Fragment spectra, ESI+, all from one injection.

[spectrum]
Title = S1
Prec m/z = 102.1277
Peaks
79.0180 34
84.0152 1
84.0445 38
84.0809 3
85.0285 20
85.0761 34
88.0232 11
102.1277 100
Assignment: Best ion formula, uncertain: C6H16N+. Observed at 22 s.

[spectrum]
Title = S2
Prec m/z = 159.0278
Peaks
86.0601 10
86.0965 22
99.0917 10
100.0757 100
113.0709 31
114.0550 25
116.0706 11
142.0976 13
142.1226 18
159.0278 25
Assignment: Best ion formula, uncertain: C5H4N4NaO+. Another ion of the same compound would help confirm this. Some main peaks are unassigned, so the spectrum may be mixed. Observed at 23 s.

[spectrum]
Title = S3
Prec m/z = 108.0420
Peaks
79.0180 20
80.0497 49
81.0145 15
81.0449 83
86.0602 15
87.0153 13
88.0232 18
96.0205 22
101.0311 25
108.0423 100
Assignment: Unknown. Observed at 22 s.

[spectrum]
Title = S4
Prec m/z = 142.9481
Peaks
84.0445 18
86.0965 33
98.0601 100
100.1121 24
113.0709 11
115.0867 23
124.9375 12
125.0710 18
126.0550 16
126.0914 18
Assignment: Precursor loses H2O to 124.9375. Observed at 23 s.

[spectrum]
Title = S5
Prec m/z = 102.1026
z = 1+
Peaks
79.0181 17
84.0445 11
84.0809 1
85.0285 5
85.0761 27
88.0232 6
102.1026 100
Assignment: Likely formula C4H11N3 ([M+H]+, ion C4H12N3+). Observed at 24 s.

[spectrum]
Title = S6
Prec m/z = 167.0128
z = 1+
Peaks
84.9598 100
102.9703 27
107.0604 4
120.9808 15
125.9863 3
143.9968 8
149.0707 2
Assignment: Likely inorganic or metal-containing ion. Observed at 21 s.

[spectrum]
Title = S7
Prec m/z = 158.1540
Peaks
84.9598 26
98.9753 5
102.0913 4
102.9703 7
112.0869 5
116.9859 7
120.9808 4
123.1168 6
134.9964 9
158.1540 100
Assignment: The ion is C9H20NO+. This scan alone may not settle the call. Observed at 23 s.

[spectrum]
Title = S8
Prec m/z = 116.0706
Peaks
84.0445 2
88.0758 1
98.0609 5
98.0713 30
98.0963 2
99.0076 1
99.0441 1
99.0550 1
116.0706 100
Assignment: The ion is C5H10NO2+. Observed at 21 s.

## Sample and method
Source: Homo sapiens
MS platform: Q Exactive
Extract: methanol-water (1:1)
Clinical group: no disease reported
Material: tooth powder
Method: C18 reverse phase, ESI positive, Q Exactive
Dataset: phase2 1000 teeth
